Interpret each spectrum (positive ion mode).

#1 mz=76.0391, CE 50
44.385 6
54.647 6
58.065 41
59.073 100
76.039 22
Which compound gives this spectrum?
The ion is C2H6NO2+. The spectrum may be mixed. Retention time: 4.3 min.

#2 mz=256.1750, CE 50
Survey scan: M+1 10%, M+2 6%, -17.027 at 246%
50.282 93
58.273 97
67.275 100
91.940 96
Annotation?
The ion is C10H26NO6+. Another ion of the same compound would help confirm this. Some main peaks are unassigned, so the spectrum may be mixed. Retention time: 4.3 min.

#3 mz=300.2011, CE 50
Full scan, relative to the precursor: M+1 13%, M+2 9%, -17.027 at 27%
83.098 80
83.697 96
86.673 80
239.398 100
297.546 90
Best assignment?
The ion is C12H30NO7+. This scan alone may not settle the call. Some main peaks are unassigned, so the spectrum may be mixed. Retention time: 4.3 min.

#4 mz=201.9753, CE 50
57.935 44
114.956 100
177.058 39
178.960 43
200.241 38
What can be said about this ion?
Reads as inorganic or metal-containing ion. Retention time: 4.3 min.

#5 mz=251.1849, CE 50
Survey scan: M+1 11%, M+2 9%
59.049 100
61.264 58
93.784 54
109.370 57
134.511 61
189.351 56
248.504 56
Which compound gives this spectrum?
The ion is C12H27O5+. This scan alone may not settle the call. Some main peaks are unassigned, so the spectrum may be mixed. Retention time: 4.3 min.

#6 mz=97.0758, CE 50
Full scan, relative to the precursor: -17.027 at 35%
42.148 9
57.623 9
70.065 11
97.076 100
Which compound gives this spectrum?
The ion is C5H9N2+. This scan alone may not settle the call. Retention time: 4.3 min.

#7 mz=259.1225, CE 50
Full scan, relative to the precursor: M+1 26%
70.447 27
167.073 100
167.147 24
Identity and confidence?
Best ion formula, uncertain: C18H15N2+. Retention time: 4.3 min.
Peak formulas, by exact mass: m/z 167.073 C12H9N+•
Candidates for C18H14N2 [M+H]+, with the chance of each: N-phenylcarbazol-9-amine, c1ccc(Nn2c3ccccc3c3ccccc32)cc1 (0.29); other (0.71)

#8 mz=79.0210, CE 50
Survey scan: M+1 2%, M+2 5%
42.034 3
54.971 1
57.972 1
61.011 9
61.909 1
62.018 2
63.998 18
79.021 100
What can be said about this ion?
[M+H]+ of C2H6OS, probably Dimethyl sulfoxide, C[S+](C)[O-]. Retention time: 4.3 min.
Peak formulas, by exact mass: m/z 79.021 precursor; m/z 61.011 C2H5S+
Candidates for C2H6OS [M+H]+, with the chance of each: Dimethyl sulfoxide, C[S+](C)[O-] (0.76); other (0.24)

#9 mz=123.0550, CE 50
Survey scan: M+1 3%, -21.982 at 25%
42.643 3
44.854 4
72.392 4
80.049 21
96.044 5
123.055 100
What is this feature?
[M+H]+ of C6H6N2O; a weak lead is Nicotinamide, NC(=O)c1cccnc1 or something close to it. Class: Pyridines and derivatives. Retention time: 4.3 min.
Peak formulas, by exact mass: m/z 123.055 precursor; m/z 96.044 C5H6NO+; m/z 80.049 C5H6N+
Candidates for C6H6N2O [M+H]+, with the chance of each: Nicotinamide, NC(=O)c1cccnc1 (0.47); Isonicotinamide, NC(=O)c1ccncc1 (0.08); other (0.45)

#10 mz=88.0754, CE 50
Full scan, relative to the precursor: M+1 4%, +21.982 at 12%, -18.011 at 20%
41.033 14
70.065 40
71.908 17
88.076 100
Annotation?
Likely formula C4H9NO ([M+H]+, ion C4H10NO+). Retention time: 4.3 min.
Peak formulas, by exact mass: m/z 88.076 precursor; m/z 70.065 C4H8N+
Candidates for C4H9NO [M+H]+, with the chance of each: 3-aminobut-3-en-2-ol, C=C(N)C(C)O (0.12); 2-(1-Aziridinyl)ethanol, OCCN1CC1 (0.05); (1-methylaziridin-2-yl)methanol, CN1CC1CO (0.04); other (0.79)

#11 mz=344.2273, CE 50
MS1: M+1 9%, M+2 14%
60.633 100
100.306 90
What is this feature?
Best ion formula, uncertain: C14H34NO8+. This scan alone may not settle the call. Some main peaks are unassigned, so the spectrum may be mixed. Retention time: 4.3 min.

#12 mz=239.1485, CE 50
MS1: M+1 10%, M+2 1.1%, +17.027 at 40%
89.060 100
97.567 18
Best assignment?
The ion is C10H23O6+. This scan alone may not settle the call. Retention time: 4.3 min.
Peak formulas, by exact mass: m/z 89.060 C4H9O2+
Candidates for C10H22O6 [M+H]+, with the chance of each: pentaethylene glycol, OCCOCCOCCOCCOCCO (0.47); other (0.53)

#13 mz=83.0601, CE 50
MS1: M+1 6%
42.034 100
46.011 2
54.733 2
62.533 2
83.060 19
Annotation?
The ion is C4H7N2+. This scan alone may not settle the call. Retention time: 4.3 min.
Peak formulas, by exact mass: m/z 83.060 precursor; m/z 42.034 C2H4N+

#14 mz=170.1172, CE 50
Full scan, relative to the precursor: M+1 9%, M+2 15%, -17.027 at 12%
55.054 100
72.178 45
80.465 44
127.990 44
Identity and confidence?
The ion is C9H16NO2+. This scan alone may not settle the call. Some main peaks are unassigned, so the spectrum may be mixed. Retention time: 4.3 min.

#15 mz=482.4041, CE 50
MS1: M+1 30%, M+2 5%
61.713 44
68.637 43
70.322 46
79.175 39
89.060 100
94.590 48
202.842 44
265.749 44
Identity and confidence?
Best ion formula, uncertain: C25H56NO7+. This scan alone may not settle the call. Some main peaks are unassigned, so the spectrum may be mixed. Retention time: 4.3 min.

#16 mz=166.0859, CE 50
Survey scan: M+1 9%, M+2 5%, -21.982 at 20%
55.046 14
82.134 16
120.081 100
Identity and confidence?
Likely formula C9H11NO2 ([M+H]+, ion C9H12NO2+). This scan alone may not settle the call. Retention time: 4.3 min.
Peak formulas, by exact mass: m/z 120.081 C8H10N+
Candidates for C9H11NO2 [M+H]+, with the chance of each: Phenylalanine, NC(Cc1ccccc1)C(=O)O (0.13); other (0.87)

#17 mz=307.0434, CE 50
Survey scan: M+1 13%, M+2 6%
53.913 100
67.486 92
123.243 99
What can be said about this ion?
The ion is C10H12KN4O5+. Another ion of the same compound would help confirm this. Some main peaks are unassigned, so the spectrum may be mixed. Retention time: 4.3 min.

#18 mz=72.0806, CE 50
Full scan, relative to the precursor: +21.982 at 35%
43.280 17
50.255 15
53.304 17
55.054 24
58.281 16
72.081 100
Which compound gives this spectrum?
The ion is C4H10N+. This scan alone may not settle the call. Retention time: 4.3 min.

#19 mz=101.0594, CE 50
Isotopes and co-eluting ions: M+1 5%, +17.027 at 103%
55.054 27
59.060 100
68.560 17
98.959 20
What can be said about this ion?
Likely formula C5H8O2 ([M+H]+, ion C5H9O2+). Some main peaks are unassigned, so the spectrum may be mixed. Retention time: 4.3 min.

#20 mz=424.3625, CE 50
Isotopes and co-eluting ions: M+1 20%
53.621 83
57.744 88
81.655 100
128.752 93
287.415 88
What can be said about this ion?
Best ion formula, uncertain: C22H50NO6+. This scan alone may not settle the call. Some main peaks are unassigned, so the spectrum may be mixed. Retention time: 4.3 min.

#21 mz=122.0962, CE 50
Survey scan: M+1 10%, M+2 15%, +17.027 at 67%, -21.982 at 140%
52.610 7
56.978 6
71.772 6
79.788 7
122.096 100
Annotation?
The ion is C8H12N+. This scan alone may not settle the call. Retention time: 4.3 min.

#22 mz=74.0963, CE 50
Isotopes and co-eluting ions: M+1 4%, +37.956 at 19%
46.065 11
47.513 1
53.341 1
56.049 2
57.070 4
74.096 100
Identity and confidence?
The ion is C4H12N+. Class: Organonitrogen compounds. May be an in-source fragment. Retention time: 4.3 min.
Peak formulas, by exact mass: m/z 74.096 precursor; m/z 57.070 C4H9+; m/z 46.065 C2H8N+

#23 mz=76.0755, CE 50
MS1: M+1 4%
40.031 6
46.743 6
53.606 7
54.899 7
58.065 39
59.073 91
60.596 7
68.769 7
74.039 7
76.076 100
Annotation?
[M+H]+ of C3H9NO; a weak lead is Trimethylamine N-oxide, C[N+](C)(C)[O-] or something close to it. Class: Organonitrogen compounds. Retention time: 4.3 min.
Peak formulas, by exact mass: m/z 76.076 precursor; m/z 58.065 C3H8N+
Candidates, with the chance of each: Trimethylamine N-oxide, C[N+](C)(C)[O-] as [M+H]+ (0.43); Hydroxytrimethylaminium, C[N+](C)(C)O as [M]+ (0.07); other (0.50)

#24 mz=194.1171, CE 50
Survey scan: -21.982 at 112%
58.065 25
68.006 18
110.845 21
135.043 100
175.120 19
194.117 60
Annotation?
Precursor loses C3H9N to 135.043. Small ions: 58.065 C3H8N+. Retention time: 4.3 min.

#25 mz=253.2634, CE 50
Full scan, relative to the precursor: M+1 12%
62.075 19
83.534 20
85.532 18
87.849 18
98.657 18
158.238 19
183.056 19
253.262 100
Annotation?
Best ion formula, uncertain: C16H33N2+. This scan alone may not settle the call. Some main peaks are unassigned, so the spectrum may be mixed. Retention time: 4.3 min.

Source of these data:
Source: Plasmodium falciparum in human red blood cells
MS platform: Thermo Orbitrap Exploris 240
Run details: health: infected; time: 12 h; material: red blood cells; strain: PfD7-GFP; treatment: vehicle (DMSO); chromatography: HILIC; Atlantis Premier BEH Z-HILIC (100 x 2.1mm, 1.7um)
Study: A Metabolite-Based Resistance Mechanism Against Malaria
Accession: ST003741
